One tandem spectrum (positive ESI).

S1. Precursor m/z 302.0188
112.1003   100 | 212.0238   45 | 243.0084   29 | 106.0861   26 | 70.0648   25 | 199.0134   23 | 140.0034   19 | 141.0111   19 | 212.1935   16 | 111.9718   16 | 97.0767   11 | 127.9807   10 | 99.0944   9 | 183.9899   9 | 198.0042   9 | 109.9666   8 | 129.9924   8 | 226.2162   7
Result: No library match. Formula: undetermined. Low-mass fragments fit 97.0767 C5H9N2+, 70.0648 C4H8N+. Commonly read as 70.0648 (proline immonium), though other structures fit. RT 3780 s.

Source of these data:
Organism: Homo sapiens
Acquired on: 6545 Q-TOF LC/MS
Study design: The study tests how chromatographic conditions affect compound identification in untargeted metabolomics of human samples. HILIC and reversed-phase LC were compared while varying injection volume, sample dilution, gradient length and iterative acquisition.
Dose: 2 uL injection
Data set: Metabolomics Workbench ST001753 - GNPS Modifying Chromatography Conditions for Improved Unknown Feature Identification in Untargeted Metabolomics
Keywords: GNPS
